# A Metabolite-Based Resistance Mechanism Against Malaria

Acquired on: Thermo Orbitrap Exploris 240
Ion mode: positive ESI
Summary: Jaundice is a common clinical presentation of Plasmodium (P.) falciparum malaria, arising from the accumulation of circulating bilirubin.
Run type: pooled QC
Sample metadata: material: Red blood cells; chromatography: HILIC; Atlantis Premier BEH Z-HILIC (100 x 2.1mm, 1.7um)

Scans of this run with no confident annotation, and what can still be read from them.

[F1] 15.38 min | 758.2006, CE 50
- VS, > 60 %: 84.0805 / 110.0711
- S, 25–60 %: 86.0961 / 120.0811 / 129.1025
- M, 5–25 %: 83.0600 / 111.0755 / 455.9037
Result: Small ions: 129.1025 C6H13N2O+, 110.0711 C5H8N3+, 86.0961 C5H12N+, 84.0805 C5H10N+, 83.0600 C4H7N2+. Formula: undetermined. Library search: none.

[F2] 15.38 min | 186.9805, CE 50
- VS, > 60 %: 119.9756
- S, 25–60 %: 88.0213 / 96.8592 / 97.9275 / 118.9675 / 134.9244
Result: Reads as inorganic or metal-containing ion. (p = 0.80)

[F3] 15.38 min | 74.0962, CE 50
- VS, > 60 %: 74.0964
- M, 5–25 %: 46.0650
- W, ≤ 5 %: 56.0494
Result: Ion formula C4H12N+; adduct and structure open. Likely class: Organonitrogen compounds. (p = 1.00).
Peak assignments: 46.0650 = C2H8N+ loss of C2H4 | 74.0964 = C4H12N+ (precursor)

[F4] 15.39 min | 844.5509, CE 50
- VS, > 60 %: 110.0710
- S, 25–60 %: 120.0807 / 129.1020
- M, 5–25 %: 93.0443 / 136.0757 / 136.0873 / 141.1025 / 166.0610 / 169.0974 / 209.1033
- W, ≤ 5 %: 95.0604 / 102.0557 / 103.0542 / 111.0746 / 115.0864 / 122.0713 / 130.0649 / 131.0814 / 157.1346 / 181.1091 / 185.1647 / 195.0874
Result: Small ions: 169.0974 C8H13N2O2+, 141.1025 C7H13N2O+, 136.0757 C8H10NO+, 129.1020 C6H13N2O+, 120.0807 C8H10N+, 110.0710 C5H8N3+, 93.0443 C5H5N2+. Formula: undetermined. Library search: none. The spectrum may be mixed.

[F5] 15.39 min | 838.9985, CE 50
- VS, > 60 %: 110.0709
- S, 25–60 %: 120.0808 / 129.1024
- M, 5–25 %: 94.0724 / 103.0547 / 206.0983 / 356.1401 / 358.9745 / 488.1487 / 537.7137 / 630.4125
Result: Small ions: 129.1024 C6H13N2O+, 120.0808 C8H10N+, 110.0709 C5H8N3+. Formula: undetermined. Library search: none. The spectrum may be mixed.

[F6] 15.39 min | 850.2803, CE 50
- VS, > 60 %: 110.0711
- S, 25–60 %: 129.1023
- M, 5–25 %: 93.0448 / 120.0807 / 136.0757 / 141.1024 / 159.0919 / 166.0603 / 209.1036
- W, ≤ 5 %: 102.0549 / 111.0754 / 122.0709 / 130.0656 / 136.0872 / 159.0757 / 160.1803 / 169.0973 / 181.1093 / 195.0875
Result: Small ions: 159.0919 C10H11N2+, 141.1024 C7H13N2O+, 136.0757 C8H10NO+, 129.1023 C6H13N2O+, 120.0807 C8H10N+, 110.0711 C5H8N3+, 93.0448 C5H5N2+. Formula: undetermined. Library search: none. The spectrum may be mixed.

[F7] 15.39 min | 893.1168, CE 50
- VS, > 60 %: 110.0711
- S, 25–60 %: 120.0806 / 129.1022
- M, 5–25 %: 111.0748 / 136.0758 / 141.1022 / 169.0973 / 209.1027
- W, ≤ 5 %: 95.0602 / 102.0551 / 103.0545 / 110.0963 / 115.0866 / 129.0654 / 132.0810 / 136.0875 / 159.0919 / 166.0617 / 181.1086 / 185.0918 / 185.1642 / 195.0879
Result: Small ions: 169.0973 C8H13N2O2+, 141.1022 C7H13N2O+, 136.0758 C8H10NO+, 129.1022 C6H13N2O+, 120.0806 C8H10N+, 110.0711 C5H8N3+. Formula: undetermined. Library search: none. The spectrum may be mixed.

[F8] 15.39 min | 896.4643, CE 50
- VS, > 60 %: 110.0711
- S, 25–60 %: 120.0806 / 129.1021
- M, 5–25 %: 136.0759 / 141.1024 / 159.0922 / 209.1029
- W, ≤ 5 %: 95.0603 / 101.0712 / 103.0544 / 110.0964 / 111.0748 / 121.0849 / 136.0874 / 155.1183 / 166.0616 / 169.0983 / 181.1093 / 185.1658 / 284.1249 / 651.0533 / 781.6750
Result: Small ions: 141.1024 C7H13N2O+, 136.0759 C8H10NO+, 129.1021 C6H13N2O+, 120.0806 C8H10N+, 110.0711 C5H8N3+. Formula: undetermined. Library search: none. The spectrum may be mixed.

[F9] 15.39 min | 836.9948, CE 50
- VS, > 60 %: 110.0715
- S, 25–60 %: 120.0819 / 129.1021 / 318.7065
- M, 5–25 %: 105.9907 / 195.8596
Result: Small ions: 129.1021 C6H13N2O+, 110.0715 C5H8N3+. Formula: undetermined. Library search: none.

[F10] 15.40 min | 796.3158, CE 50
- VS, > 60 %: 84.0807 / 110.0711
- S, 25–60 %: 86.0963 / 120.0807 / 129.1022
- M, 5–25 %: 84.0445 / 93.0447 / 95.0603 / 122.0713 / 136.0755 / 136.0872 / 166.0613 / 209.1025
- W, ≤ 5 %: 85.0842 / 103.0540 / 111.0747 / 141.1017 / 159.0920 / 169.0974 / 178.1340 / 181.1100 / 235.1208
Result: Small ions: 136.0872 C7H10N3+, 136.0755 C8H10NO+, 129.1022 C6H13N2O+, 122.0713 C6H8N3+, 120.0807 C8H10N+, 110.0711 C5H8N3+, 95.0603 C5H7N2+, 93.0447 C5H5N2+, 86.0963 C5H12N+, 84.0807 C5H10N+, 84.0445 C4H6NO+. Formula: undetermined. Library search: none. The spectrum may be mixed.

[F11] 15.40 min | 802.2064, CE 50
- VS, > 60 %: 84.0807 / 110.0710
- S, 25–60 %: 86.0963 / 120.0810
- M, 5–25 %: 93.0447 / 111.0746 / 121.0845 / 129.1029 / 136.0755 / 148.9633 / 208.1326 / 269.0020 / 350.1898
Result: Small ions: 136.0755 C8H10NO+, 120.0810 C8H10N+, 110.0710 C5H8N3+, 93.0447 C5H5N2+, 86.0963 C5H12N+, 84.0807 C5H10N+. Formula: undetermined. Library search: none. The spectrum may be mixed.

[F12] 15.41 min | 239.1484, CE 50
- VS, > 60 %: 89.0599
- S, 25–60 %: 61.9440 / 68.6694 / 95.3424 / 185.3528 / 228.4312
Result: Ion formula C10H23O6+; adduct and structure open. A better scan would help confirm this. Much of the strong signal is not assigned to this ion.

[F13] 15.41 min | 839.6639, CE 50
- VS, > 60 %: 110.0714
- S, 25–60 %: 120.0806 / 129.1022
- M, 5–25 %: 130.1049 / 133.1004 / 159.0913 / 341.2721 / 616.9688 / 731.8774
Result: Small ions: 159.0913 C10H11N2+, 129.1022 C6H13N2O+, 120.0806 C8H10N+, 110.0714 C5H8N3+. Formula: undetermined. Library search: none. The spectrum may be mixed.

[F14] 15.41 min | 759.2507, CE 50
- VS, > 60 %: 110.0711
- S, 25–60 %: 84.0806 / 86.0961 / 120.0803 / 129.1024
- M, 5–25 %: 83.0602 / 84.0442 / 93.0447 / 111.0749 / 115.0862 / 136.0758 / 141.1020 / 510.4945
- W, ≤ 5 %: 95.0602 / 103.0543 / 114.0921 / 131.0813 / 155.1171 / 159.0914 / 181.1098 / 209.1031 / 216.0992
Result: Small ions: 141.1020 C7H13N2O+, 136.0758 C8H10NO+, 129.1024 C6H13N2O+, 120.0803 C8H10N+, 115.0862 C5H11N2O+, 110.0711 C5H8N3+, 93.0447 C5H5N2+, 86.0961 C5H12N+, 84.0806 C5H10N+, 84.0442 C4H6NO+, 83.0602 C4H7N2+. Formula: undetermined. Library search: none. The spectrum may be mixed.

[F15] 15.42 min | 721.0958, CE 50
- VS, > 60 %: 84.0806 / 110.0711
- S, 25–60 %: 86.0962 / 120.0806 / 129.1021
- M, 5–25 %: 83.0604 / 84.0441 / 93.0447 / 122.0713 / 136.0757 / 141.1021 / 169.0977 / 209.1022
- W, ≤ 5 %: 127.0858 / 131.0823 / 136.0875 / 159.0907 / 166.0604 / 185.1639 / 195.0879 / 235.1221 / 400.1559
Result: Small ions: 141.1021 C7H13N2O+, 136.0757 C8H10NO+, 129.1021 C6H13N2O+, 122.0713 C6H8N3+, 120.0806 C8H10N+, 110.0711 C5H8N3+, 93.0447 C5H5N2+, 86.0962 C5H12N+, 84.0806 C5H10N+, 84.0441 C4H6NO+, 83.0604 C4H7N2+. Formula: undetermined. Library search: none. The spectrum may be mixed.
